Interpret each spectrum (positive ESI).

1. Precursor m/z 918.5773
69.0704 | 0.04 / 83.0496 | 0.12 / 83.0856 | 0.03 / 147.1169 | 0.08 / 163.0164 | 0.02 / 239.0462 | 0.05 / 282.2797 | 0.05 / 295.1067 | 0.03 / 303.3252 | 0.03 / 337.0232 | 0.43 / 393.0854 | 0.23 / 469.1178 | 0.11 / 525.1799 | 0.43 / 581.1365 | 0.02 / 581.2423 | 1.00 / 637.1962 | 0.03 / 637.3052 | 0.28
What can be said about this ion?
By mass alone: 147.1169 C11H15+, 83.0496 C5H7O+. tR 6.0 min.

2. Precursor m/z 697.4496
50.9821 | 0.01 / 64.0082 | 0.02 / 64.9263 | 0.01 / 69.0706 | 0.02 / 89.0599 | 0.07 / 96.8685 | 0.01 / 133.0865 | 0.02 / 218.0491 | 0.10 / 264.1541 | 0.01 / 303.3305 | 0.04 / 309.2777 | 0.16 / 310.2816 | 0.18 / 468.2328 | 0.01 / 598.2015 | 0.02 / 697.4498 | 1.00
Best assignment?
By mass alone: 133.0865 C6H13O3+, 89.0599 C4H9O2+. tR 6.1 min.

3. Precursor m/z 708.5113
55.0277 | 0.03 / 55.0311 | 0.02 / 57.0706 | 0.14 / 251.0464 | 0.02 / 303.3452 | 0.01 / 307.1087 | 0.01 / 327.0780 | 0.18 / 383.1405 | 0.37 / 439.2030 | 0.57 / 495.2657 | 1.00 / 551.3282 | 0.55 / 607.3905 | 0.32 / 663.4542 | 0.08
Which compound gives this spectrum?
Tentative formulas, best first: C44H71NO4P+, score 0.23. tR 6.2 min.

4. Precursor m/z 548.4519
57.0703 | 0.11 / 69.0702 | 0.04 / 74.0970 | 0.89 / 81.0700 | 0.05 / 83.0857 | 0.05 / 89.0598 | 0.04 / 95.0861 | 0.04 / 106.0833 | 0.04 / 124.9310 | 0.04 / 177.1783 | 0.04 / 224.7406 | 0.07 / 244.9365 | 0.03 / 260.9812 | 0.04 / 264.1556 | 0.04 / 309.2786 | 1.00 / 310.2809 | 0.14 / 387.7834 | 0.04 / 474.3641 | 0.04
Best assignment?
Tentative formulas, best first: C30H62NO7+, score 0.58. If C30H62NO7+: fragments: 95.0861 C7H11+, 83.0857 C6H11+, 81.0700 C6H9+, 69.0702 C5H9+, 57.0703 C4H9+. tR 6.1 min.

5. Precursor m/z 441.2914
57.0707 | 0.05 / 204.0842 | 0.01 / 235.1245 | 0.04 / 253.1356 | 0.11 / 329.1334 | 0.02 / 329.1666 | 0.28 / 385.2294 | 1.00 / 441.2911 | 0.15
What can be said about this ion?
Precursor loses C4H8 to 385.2294. Tentative formulas, best first: C28H42O2P+, score 0.13. tR 6.1 min.

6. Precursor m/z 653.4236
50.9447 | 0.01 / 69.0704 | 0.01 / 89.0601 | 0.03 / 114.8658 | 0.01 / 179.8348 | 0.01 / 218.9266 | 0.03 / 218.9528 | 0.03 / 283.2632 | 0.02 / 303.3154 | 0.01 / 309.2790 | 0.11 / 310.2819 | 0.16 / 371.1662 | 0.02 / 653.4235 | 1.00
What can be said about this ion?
By mass alone: 89.0601 C4H9O2+, 69.0704 C5H9+. tR 6.1 min.

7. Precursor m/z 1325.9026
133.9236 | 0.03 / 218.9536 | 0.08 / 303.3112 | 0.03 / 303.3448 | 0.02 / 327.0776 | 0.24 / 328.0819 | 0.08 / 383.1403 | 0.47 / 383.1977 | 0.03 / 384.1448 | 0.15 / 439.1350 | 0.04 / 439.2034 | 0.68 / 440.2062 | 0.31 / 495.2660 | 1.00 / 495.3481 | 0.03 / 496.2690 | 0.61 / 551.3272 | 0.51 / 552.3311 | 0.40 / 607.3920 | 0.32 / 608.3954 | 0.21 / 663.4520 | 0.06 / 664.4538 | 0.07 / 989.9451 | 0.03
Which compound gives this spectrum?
Ion formula probably C84H127O8P2+. Another ion of the same compound would help confirm this. tR 6.2 min.

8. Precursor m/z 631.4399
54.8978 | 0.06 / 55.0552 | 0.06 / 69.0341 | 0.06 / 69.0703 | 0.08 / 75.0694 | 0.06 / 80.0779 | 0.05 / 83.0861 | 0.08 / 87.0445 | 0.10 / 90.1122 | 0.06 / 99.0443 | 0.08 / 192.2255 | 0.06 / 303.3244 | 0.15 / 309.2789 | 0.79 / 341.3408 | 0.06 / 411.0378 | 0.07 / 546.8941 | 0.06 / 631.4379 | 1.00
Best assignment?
By mass alone: 99.0443 C5H7O2+, 87.0445 C4H7O2+, 83.0861 C6H11+, 69.0703 C5H9+. tR 6.1 min.

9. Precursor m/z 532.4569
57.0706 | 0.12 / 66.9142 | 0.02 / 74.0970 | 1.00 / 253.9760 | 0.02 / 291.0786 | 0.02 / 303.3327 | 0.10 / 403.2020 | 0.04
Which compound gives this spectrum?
By mass alone: 74.0970 C4H12N+. Tentative formulas, best first: C30H62NO6+, score 0.64. tR 6.1 min.

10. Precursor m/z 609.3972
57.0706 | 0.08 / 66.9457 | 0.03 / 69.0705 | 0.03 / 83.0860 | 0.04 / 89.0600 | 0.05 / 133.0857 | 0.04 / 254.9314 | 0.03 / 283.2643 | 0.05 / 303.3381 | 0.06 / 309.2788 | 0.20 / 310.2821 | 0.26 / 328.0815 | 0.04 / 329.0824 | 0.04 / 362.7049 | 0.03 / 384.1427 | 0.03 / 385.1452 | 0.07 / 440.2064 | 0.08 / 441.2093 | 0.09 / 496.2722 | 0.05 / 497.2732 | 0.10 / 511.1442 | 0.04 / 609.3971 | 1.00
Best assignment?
By mass alone: 133.0857 C6H13O3+, 89.0600 C4H9O2+, 83.0860 C6H11+, 69.0705 C5H9+. tR 6.1 min.

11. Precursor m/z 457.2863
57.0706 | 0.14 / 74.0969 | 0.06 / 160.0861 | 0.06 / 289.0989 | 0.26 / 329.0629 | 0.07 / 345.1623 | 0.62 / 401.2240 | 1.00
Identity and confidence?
C28H42O3P+; most likely C28H41O3P as [M+H]+. No structure assigned. tR 6.2 min.
Chance of each structure for C28H41O3P [M+H]+: CC(C)(C)c1cc(C(C)(C)C)c2op(O)oc3c(C(C)(C)C)cc(C(C)(C)C)cc3c2c1 (0.27); not listed (0.73)
Peak formulas, by exact mass: 57.0706 C4H9+; 289.0989 C16H18O3P+; 345.1623 C20H26O3P+; 401.2240 C24H34O3P+ (C4H8 lost)

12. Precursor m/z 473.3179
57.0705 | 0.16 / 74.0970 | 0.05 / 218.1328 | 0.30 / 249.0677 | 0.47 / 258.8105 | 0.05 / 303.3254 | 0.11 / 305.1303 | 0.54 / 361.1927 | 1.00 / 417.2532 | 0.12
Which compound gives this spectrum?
C29H46O3P+; most likely C29H45O3P as [M+H]+. No structure assigned. Class: Benzene and substituted derivatives. tR 6.4 min.
Chance of each structure for C29H45O3P [M+H]+: CC(C)(C)c1ccc(OP(C)(=O)Oc2ccc(C(C)(C)C)cc2C(C)(C)C)c(C(C)(C)C)c1 (0.25); bis(2,4-ditert-butylphenyl) methyl phosphite, COP(Oc1ccc(C(C)(C)C)cc1C(C)(C)C)Oc1ccc(C(C)(C)C)cc1C(C)(C)C (0.14); Cc1cc(C(C)(C)C)c(OP(O)Oc2ccc(C(C)(C)C)cc2C(C)(C)C)c(C(C)(C)C)c1 (0.11); not listed (0.50)
Peak formulas, by exact mass: 57.0705 C4H9+; 249.0677 C13H14O3P+; 305.1303 C17H22O3P+; 361.1927 C21H30O3P+

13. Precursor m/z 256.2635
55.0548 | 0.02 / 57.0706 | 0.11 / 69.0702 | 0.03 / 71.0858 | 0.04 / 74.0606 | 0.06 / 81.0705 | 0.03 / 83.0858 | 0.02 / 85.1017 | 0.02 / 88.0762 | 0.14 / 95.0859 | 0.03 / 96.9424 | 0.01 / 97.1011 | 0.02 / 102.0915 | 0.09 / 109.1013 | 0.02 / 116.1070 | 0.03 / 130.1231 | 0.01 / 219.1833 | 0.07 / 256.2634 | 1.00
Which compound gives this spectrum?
Likely Palmitamide, CCCCCCCCCCCCCCCC(N)=O or a close isomer (C16H33NO, [M+H]+). tR 6.3 min.
Chance of each structure for C16H33NO [M+H]+: Palmitamide, CCCCCCCCCCCCCCCC(N)=O (0.86); not listed (0.14)
Peak formulas, by exact mass: 55.0548 C4H7+; 57.0706 C4H9+; 69.0702 C5H9+; 71.0858 C5H11+; 74.0606 C3H8NO+; 81.0705 C6H9+; 83.0858 C6H11+; 85.1017 C6H13+; 88.0762 C4H10NO+; 95.0859 C7H11+; 97.1011 C7H13+; 102.0915 C5H12NO+; 109.1013 C8H13+; 116.1070 C6H14NO+; 130.1231 C7H16NO+; 256.2634 C16H34NO+ precursor

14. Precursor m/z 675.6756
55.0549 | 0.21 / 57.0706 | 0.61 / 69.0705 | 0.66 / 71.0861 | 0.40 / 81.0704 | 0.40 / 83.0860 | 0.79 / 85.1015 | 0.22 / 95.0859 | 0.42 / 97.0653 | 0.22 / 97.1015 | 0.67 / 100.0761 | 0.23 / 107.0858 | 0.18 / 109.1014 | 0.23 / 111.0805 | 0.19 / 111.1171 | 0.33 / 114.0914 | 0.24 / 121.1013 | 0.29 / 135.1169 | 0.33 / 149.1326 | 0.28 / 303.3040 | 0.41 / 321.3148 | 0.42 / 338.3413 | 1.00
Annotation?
Ion formula C44H87N2O2+; adduct and structure open. tR 6.4 min.
Peak formulas, by exact mass: 55.0549 C4H7+; 57.0706 C4H9+; 69.0705 C5H9+; 71.0861 C5H11+; 81.0704 C6H9+; 83.0860 C6H11+; 85.1015 C6H13+; 95.0859 C7H11+; 97.0653 C6H9O+; 97.1015 C7H13+; 100.0761 C5H10NO+; 107.0858 C8H11+; 109.1014 C8H13+; 111.0805 C7H11O+; 111.1171 C8H15+; 114.0914 C6H12NO+; 121.1013 C9H13+; 135.1169 C10H15+; 149.1326 C11H17+

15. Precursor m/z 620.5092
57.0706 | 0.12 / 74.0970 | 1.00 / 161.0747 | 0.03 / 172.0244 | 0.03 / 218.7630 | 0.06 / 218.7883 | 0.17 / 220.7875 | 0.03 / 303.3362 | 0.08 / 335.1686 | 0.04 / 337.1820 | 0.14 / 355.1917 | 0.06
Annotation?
By mass alone: 74.0970 C4H12N+. Tentative formulas, best first: C34H70NO8+, score 0.28. tR 6.1 min.

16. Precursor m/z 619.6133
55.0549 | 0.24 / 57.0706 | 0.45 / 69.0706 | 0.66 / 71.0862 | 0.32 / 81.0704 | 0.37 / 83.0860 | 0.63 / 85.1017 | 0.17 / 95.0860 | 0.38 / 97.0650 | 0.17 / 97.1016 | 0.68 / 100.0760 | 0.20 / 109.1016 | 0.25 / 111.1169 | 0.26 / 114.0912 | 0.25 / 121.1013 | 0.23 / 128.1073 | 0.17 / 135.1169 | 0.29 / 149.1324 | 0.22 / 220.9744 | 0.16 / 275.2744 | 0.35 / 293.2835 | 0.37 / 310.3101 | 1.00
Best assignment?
Ion formula C40H79N2O2+; adduct and structure open. tR 6.2 min.
Peak formulas, by exact mass: 55.0549 C4H7+; 57.0706 C4H9+; 69.0706 C5H9+; 71.0862 C5H11+; 81.0704 C6H9+; 83.0860 C6H11+; 85.1017 C6H13+; 95.0860 C7H11+; 97.0650 C6H9O+; 97.1016 C7H13+; 100.0760 C5H10NO+; 109.1016 C8H13+; 111.1169 C8H15+; 114.0912 C6H12NO+; 121.1013 C9H13+; 128.1073 C7H14NO+; 135.1169 C10H15+; 149.1324 C11H17+; 275.2744 C20H35+; 293.2835 C20H37O+

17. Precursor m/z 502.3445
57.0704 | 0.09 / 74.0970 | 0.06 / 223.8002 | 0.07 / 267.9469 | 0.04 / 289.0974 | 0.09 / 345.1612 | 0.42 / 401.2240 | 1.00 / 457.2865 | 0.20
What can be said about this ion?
Precursor loses C2H7N to 457.2865. By mass alone: 74.0970 C4H12N+, 57.0704 C4H9+. Tentative formulas, best first: C30H49NO3P+, score 0.25. tR 6.2 min.

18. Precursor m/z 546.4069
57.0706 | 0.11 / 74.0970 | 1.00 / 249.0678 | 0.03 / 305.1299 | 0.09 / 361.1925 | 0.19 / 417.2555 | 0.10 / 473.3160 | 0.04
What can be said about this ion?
By mass alone: 74.0970 C4H12N+. Tentative formulas, best first: C33H57NO3P+, score 0.20. tR 6.3 min.

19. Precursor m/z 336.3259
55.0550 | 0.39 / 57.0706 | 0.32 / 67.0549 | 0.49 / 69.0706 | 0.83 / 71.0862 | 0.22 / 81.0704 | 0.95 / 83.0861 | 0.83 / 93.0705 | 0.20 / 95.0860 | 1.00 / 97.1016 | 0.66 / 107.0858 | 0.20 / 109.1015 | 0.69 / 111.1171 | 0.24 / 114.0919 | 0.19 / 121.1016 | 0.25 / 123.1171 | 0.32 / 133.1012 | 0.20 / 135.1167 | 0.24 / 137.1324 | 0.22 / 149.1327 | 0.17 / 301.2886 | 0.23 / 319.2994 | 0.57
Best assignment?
A weak lead: FA 22:2 amide, C22H41NO, [M+H]+. tR 6.2 min.
Peak formulas, by exact mass: 55.0550 C4H7+; 57.0706 C4H9+; 67.0549 C5H7+; 69.0706 C5H9+; 71.0862 C5H11+; 81.0704 C6H9+; 83.0861 C6H11+; 93.0705 C7H9+; 95.0860 C7H11+; 97.1016 C7H13+; 107.0858 C8H11+; 109.1015 C8H13+; 111.1171 C8H15+; 114.0919 C6H12NO+; 121.1016 C9H13+; 123.1171 C9H15+; 133.1012 C10H13+; 135.1167 C10H15+; 137.1324 C10H17+; 149.1327 C11H17+; 319.2994 C22H39O+ (NH3 lost)

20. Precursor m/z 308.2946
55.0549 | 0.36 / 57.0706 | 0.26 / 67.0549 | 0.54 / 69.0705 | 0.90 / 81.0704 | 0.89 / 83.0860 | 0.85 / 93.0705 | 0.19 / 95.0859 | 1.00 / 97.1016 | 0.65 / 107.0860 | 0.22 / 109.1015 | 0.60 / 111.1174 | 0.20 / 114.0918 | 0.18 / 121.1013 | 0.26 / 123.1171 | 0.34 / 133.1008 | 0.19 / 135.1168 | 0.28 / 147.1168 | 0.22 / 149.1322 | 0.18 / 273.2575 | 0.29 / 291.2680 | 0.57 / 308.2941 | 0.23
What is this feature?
A weak lead: FA 20:2 amide, C20H37NO, [M+H]+. tR 6.0 min.
Peak formulas, by exact mass: 55.0549 C4H7+; 57.0706 C4H9+; 67.0549 C5H7+; 69.0705 C5H9+; 81.0704 C6H9+; 83.0860 C6H11+; 93.0705 C7H9+; 95.0859 C7H11+; 97.1016 C7H13+; 107.0860 C8H11+; 109.1015 C8H13+; 111.1174 C8H15+; 114.0918 C6H12NO+; 121.1013 C9H13+; 123.1171 C9H15+; 133.1008 C10H13+; 135.1168 C10H15+; 147.1168 C11H15+; 149.1322 C11H17+; 273.2575 C20H33+ (H2O + NH3 lost); 291.2680 C20H35O+ (NH3 lost); 308.2941 C20H38NO+ precursor

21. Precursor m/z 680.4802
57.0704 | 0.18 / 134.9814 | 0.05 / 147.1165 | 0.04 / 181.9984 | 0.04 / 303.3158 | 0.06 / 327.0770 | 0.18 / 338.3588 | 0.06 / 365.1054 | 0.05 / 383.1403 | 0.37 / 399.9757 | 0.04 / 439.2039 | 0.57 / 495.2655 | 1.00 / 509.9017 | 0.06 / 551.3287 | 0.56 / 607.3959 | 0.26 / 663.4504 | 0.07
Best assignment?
[M+NH4]+ of C42H63O4P, probably Tris(2,4-di-tert-butylphenyl)phosphate, CC(C)(C)c1ccc(OP(=O)(Oc2ccc(C(C)(C)C)cc2C(C)(C)C)Oc2ccc(C(C)(C)C)cc2C(C)(C)C)c(C(C)(C)C)c1. Class: Organic phosphoric acids and derivatives. tR 6.2 min.
Chance of each structure for C42H63O4P [M+NH4]+: Tris(2,4-di-tert-butylphenyl)phosphate, CC(C)(C)c1ccc(OP(=O)(Oc2ccc(C(C)(C)C)cc2C(C)(C)C)Oc2ccc(C(C)(C)C)cc2C(C)(C)C)c(C(C)(C)C)c1 (0.83); not listed (0.17)
Peak formulas, by exact mass: 57.0704 C4H9+; 147.1165 C11H15+; 439.2039 C26H32O4P+; 495.2655 C30H40O4P+; 551.3287 C34H48O4P+

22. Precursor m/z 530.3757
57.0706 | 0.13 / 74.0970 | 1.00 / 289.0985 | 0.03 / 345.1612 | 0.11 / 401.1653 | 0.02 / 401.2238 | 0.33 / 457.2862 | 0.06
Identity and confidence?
By mass alone: 74.0970 C4H12N+. Tentative formulas, best first: C32H53NO3P+, score 0.23. tR 6.2 min.

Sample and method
Species: Escherichia coli
Mass spectrometer: Q Exactive HF
Preparation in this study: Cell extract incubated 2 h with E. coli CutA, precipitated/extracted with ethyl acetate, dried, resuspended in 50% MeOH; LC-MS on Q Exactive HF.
Study design: Pulldown of small molecules binding E. coli CutA from cell extracts of Synechococcus elongatus delta cutA or E. coli wild type. Extracts were incubated with CutA or without protein (control), then extracted with ethyl acetate and analysed by LC-MS.
Treatment: no protein control
Genotype: wild type
Extract: ethyl acetate, resuspended in 50% methanol
Strain: BW25113
Material: cell extract
Project: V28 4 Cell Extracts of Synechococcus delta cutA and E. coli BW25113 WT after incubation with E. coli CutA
Keywords: Pulldown, CutA
MassIVE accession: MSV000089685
